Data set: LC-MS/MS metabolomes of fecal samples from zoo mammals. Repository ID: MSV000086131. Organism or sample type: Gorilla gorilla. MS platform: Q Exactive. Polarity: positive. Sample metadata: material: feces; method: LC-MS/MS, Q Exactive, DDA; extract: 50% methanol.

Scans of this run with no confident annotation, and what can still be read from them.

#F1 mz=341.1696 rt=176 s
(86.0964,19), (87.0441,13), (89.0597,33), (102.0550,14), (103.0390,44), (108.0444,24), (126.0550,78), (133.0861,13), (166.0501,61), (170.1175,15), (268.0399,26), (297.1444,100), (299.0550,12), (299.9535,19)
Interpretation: Formula candidates: C16H25N2O6+ (score 0.85, explains 86%). If right, neutral C16H24N2O6, [M+H]+. Assuming C16H25N2O6+: peaks explained: 297.1444 C14H21N2O5+, 170.1175 C9H16NO2+, 166.0501 C8H8NO3+, 133.0861 C6H13O3+, 126.0550 C6H8NO2+, 108.0444 C6H6NO+, 103.0390 C4H7O3+, 102.0550 C4H8NO2+, 89.0597 C4H9O2+, 87.0441 C4H7O2+, 86.0964 C5H12N+. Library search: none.

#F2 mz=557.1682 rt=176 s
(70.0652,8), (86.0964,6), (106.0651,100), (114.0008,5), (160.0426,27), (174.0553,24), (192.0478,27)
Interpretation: By mass alone: 106.0651 C7H8N+, 86.0964 C5H12N+, 70.0652 C4H8N+. Formula candidates: C26H29N4O8S+ (score 0.08, explains 97%). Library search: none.

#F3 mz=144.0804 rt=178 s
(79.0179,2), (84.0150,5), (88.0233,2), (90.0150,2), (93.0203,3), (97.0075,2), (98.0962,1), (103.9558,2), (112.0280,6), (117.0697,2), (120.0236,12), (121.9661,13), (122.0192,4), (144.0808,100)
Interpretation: Best ion formula, uncertain: C10H10N+. This ion alone may not settle the call.

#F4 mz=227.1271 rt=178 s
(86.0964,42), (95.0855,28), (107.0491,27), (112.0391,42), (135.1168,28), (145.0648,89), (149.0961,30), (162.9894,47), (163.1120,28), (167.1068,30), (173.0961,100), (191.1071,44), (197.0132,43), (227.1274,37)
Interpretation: Neutral losses: 2 H2O to 191.1071, 3 H2O to 173.0961, C2H4O2 to 167.1068, C5H8O4 to 95.0855. By mass alone: 163.1120 C11H15O+, 149.0961 C10H13O+, 135.1168 C10H15+, 107.0491 C7H7O+, 95.0855 C7H11+, 86.0964 C5H12N+. No formula scored well. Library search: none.

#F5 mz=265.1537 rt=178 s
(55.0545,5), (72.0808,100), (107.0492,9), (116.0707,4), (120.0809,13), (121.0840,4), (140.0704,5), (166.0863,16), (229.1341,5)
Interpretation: [M+H]+ of C14H20N2O3; probably Valylphenylalanine, CC(C)C(N)C(=O)NC(Cc1ccccc1)C(=O)O or a near isomer. Class: Carboxylic acids and derivatives. (p = 0.75).
Structure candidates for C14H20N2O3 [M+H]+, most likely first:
- Valylphenylalanine, CC(C)C(N)C(=O)NC(Cc1ccccc1)C(=O)O 75%
- other 25%
Annotated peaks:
- 229.1341 C14H17N2O+ (2 H2O lost)
- 166.0863 C9H12NO2+ (C5H9NO lost)
- 140.0704 C7H10NO2+
- 120.0809 C8H10N+
- 116.0707 C5H10NO2+
- 107.0492 C7H7O+
- 72.0808 C4H10N+
- 55.0545 C4H7+

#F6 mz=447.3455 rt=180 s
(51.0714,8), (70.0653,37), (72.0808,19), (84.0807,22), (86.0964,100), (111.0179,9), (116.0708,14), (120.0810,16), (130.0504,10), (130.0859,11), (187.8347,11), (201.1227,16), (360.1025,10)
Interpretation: By mass alone: 130.0859 C6H12NO2+, 130.0504 C5H8NO3+, 120.0810 C8H10N+, 116.0708 C5H10NO2+, 86.0964 C5H12N+, 84.0807 C5H10N+, 72.0808 C4H10N+, 70.0653 C4H8N+. No formula scored well. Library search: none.

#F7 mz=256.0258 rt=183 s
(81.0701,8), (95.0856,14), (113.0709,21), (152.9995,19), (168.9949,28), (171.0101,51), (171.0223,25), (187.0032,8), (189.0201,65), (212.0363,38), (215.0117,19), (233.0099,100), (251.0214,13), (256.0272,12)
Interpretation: Neutral losses: CO2 to 212.0363. By mass alone: 81.0701 C6H9+. No formula scored well. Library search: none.

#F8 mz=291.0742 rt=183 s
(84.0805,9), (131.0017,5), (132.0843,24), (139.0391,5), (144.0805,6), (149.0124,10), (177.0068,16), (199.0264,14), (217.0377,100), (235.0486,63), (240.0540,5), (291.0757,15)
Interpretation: Reads as metal adduct ion. (p = 0.58)

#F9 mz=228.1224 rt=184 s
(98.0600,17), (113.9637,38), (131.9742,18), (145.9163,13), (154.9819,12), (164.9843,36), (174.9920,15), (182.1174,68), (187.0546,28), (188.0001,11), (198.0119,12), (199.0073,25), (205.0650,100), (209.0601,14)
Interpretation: Best ion formula, uncertain: C11H18NO4+. Much of the strong signal is not assigned to this ion.

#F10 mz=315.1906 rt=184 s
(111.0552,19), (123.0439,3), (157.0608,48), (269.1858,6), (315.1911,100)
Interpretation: Best ion formula, uncertain: C15H27N2O5+. This ion alone may not settle the call. (p = 0.65).
Annotated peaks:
- 315.1911 C15H27N2O5+ (precursor)
- 269.1858 C14H25N2O3+ (CH2O2 lost)
- 157.0608 C6H9N2O3+
- 123.0439 C7H7O2+
- 111.0552 C5H7N2O+

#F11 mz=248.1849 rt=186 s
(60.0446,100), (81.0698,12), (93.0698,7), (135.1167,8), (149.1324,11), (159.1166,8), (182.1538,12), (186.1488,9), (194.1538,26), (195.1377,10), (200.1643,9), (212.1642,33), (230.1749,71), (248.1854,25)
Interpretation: Tentatively the lipid SPB 12:1;O4 (C12H25NO4, [M+H]+). (p = 0.56).
Annotated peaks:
- 248.1854 C12H26NO4+ (precursor)
- 230.1749 C12H24NO3+ (H2O lost)
- 212.1642 C12H22NO2+ (2 H2O lost)
- 200.1643 C11H22NO2+ (CH4O2 lost)
- 195.1377 C12H19O2+ (2 H2O + NH3 lost)
- 194.1538 C12H20NO+ (3 H2O lost)
- 186.1488 C10H20NO2+ (C2H6O2 lost)
- 182.1538 C11H20NO+ (CH6O3 lost)
- 159.1166 C12H15+ (H11NO4 lost)
- 149.1324 C11H17+ (CH9NO4 lost)
- 135.1167 C10H15+
- 93.0698 C7H9+
- 81.0698 C6H9+
- 60.0446 C2H6NO+

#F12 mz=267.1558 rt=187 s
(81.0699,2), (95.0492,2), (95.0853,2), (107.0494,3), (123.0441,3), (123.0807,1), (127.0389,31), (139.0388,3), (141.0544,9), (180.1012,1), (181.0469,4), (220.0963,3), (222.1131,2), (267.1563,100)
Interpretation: Best ion formula, uncertain: C13H24NaO4+. (p = 0.57).
Annotated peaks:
- 267.1563 C13H24NaO4+ (precursor)
- 181.0469 C7H10NaO4+ (C6H14 lost)
- 141.0544 C7H9O3+
- 127.0389 C6H7O3+
- 123.0807 C8H11O+
- 123.0441 C7H7O2+
- 107.0494 C7H7O+
- 95.0853 C7H11+
- 95.0492 C6H7O+
- 81.0699 C6H9+

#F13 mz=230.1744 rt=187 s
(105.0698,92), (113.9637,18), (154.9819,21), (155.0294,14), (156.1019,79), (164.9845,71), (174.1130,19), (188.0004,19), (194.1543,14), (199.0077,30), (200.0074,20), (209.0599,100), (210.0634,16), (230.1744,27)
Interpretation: Likely formula C12H23NO3 ([M+H]+, ion C12H24NO3+). Much of the strong signal is not assigned to this ion.

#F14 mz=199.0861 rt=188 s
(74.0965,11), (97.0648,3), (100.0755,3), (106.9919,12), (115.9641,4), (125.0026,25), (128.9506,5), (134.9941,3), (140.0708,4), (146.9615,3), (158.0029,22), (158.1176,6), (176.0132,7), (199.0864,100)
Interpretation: By mass alone: 140.0708 C7H10NO2+, 97.0648 C6H9O+, 74.0965 C4H12N+. No formula scored well. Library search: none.

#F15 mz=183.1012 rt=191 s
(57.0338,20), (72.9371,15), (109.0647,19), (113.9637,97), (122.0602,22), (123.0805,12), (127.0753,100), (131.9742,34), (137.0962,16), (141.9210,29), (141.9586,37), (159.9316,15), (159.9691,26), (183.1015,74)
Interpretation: Ion formula C10H15O3+; adduct and structure open. A better scan would help confirm this.

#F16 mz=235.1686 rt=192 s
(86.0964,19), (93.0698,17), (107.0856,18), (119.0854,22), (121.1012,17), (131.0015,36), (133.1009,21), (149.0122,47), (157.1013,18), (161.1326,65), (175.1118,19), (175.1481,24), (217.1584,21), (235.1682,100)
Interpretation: Neutral losses: H2O to 217.1584, C2H4O2 to 175.1481. By mass alone: 161.1326 C12H17+, 133.1009 C10H13+, 121.1012 C9H13+, 119.0854 C9H11+, 107.0856 C8H11+, 93.0698 C7H9+, 86.0964 C5H12N+. No formula scored well. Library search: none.

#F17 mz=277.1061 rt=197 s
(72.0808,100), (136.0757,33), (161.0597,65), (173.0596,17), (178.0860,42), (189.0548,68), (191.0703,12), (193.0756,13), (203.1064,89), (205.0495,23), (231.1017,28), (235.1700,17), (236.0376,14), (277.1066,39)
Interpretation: Likely formula C15H16O5 ([M+H]+, ion C15H17O5+). (p = 0.71).
Annotated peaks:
- 277.1066 C15H17O5+ (precursor)
- 231.1017 C14H15O3+ (CH2O2 lost)
- 205.0495 C11H9O4+ (C4H8O lost)
- 203.1064 C13H15O2+ (C2H2O3 lost)
- 191.0703 C11H11O3+ (C4H6O2 lost)
- 189.0548 C11H9O3+ (C4H8O2 lost)
- 173.0596 C11H9O2+
- 161.0597 C10H9O2+

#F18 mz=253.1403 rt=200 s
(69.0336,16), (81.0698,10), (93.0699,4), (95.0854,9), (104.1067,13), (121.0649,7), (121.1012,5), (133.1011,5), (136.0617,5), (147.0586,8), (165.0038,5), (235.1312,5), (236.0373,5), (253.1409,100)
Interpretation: Best ion formula, uncertain: C12H22NaO4+. (p = 0.66).
Annotated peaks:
- 253.1409 C12H22NaO4+ (precursor)
- 235.1312 C12H20NaO3+ (H2O lost)
- 133.1011 C10H13+
- 121.1012 C9H13+
- 121.0649 C8H9O+
- 95.0854 C7H11+
- 93.0699 C7H9+
- 81.0698 C6H9+
- 69.0336 C4H5O+

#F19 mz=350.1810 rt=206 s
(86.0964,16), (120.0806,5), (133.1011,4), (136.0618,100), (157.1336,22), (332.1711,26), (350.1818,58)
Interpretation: Likely formula C16H23N5O4 ([M+H]+, ion C16H24N5O4+). (p = 0.84).
Annotated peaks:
- 350.1818 C16H24N5O4+ (precursor)
- 332.1711 C16H22N5O3+ (H2O lost)
- 157.1336 C8H17N2O+
- 136.0618 C5H6N5+
- 133.1011 C10H13+
- 120.0806 C8H10N+
- 86.0964 C5H12N+

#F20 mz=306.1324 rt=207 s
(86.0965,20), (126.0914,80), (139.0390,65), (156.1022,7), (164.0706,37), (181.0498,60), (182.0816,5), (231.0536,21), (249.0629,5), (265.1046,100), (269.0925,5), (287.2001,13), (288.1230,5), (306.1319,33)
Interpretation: Best ion formula, uncertain: C16H20NO5+. (p = 0.59).
Annotated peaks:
- 306.1319 C16H20NO5+ (precursor)
- 288.1230 C16H18NO4+ (H2O lost)
- 182.0816 C9H12NO3+
- 181.0498 C9H9O4+
- 164.0706 C9H10NO2+
- 156.1022 C8H14NO2+
- 139.0390 C7H7O3+
- 126.0914 C7H12NO+
- 86.0965 C5H12N+

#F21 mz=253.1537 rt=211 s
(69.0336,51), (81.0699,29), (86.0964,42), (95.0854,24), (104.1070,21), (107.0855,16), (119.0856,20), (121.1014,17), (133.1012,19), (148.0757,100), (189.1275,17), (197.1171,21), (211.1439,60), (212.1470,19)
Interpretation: Best ion formula, uncertain: C13H21N2O3+. This spectrum alone may not be enough to confirm it. (p = 0.79).
Structure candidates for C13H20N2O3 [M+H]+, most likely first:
- NCCCCNC(Cc1ccc(O)cc1)C(=O)O 19%
- N-(4-aminobutyl)-3-(3,4-dihydroxyphenyl)propanimidic acid, NCCCCNC(=O)CCc1ccc(O)c(O)c1 6%
- NCCCCNC(=O)C(O)Cc1ccc(O)cc1 (in silico) 3%
- other 72%
Annotated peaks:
- 211.1439 C11H19N2O2+ (C2H2O lost)
- 197.1171 C11H17O3+ (C2H4N2 lost)
- 148.0757 C9H10NO+
- 133.1012 C10H13+
- 121.1014 C9H13+
- 119.0856 C9H11+
- 107.0855 C8H11+
- 104.1070 C5H14NO+
- 95.0854 C7H11+
- 86.0964 C5H12N+
- 81.0699 C6H9+
- 69.0336 C4H5O+

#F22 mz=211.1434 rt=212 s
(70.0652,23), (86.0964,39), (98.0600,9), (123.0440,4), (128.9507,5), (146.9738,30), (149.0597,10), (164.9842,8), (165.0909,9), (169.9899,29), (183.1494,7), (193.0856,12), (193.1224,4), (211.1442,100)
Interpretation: Ion formula C11H19N2O2+; adduct and structure open.

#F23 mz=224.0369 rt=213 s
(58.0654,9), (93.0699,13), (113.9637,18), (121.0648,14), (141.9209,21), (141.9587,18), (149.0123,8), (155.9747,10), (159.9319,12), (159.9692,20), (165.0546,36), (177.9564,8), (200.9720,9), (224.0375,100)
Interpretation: Probably not a sample metabolite as such: iron adduct ion, FeC6H17N2OCl+. (p = 0.93)

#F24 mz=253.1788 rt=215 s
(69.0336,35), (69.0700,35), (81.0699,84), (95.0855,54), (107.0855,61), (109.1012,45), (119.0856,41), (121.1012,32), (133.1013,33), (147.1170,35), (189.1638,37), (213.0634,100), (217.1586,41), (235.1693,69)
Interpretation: Ion formula C15H25O3+; adduct and structure open. (p = 1.00).
Annotated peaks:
- 235.1693 C15H23O2+ (H2O lost)
- 217.1586 C15H21O+ (2 H2O lost)
- 189.1638 C14H21+ (CH2O2 + H2O lost)
- 147.1170 C11H15+
- 133.1013 C10H13+
- 121.1012 C9H13+
- 119.0856 C9H11+
- 109.1012 C8H13+
- 107.0855 C8H11+
- 95.0855 C7H11+
- 81.0699 C6H9+
- 69.0700 C5H9+
- 69.0336 C4H5O+

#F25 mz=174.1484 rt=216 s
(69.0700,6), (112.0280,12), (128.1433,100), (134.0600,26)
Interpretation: [M+H]+ of C9H19NO2; best candidate, uncertain: 2-Aminononanoic acid, CCCCCCCC(N)C(=O)O. (p = 0.68).
Structure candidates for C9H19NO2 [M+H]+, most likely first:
- 2-Aminononanoic acid, CCCCCCCC(N)C(=O)O 68%
- 2-Amino-7-methyloctanoic acid, CC(C)CCCCC(N)C(=O)O 4%
- other 28%
Annotated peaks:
- 128.1433 C8H18N+ (CH2O2 lost)
- 69.0700 C5H9+

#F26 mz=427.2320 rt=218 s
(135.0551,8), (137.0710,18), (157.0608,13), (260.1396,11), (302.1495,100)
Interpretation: Formula candidates: C23H31N4O4+ (score 0.82, explains 79%). If right, neutral C23H30N4O4, [M+H]+. Assuming C23H31N4O4+: fragment formulas: 302.1495 C16H20N3O3+, 260.1396 C14H18N3O2+, 157.0608 C6H9N2O3+, 137.0710 C7H9N2O+, 135.0551 C7H7N2O+. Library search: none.

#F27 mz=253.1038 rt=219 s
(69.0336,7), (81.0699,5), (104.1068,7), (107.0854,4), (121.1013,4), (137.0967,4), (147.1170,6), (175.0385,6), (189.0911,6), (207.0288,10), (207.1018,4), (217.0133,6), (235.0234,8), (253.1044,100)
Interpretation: Best ion formula, uncertain: C11H18NaO5+. This spectrum alone may not be enough to confirm it.

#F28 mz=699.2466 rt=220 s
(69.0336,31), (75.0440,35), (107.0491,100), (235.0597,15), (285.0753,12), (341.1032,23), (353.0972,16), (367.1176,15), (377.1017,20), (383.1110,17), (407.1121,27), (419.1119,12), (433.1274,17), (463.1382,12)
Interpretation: Best ion formula, uncertain: C32H43O17+. (p = 0.88).
Annotated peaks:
- 383.1110 C21H19O7+
- 377.1017 C22H17O6+
- 367.1176 C21H19O6+
- 341.1032 C19H17O6+
- 285.0753 C16H13O5+
- 235.0597 C12H11O5+
- 107.0491 C7H7O+
- 75.0440 C3H7O2+
- 69.0336 C4H5O+

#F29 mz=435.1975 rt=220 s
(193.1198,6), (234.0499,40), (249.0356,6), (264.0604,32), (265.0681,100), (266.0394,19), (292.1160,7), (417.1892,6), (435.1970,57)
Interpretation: Best ion formula, uncertain: C21H32NaO8+. (p = 0.75).
Annotated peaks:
- 435.1970 C21H32NaO8+ (precursor)
- 417.1892 C21H30NaO7+ (H2O lost)
- 266.0394 C10H11NaO7+•
- 265.0681 C11H14NaO6+
- 264.0604 C11H13NaO6+•
- 234.0499 C10H11NaO5+•
- 193.1198 C10H18NaO2+
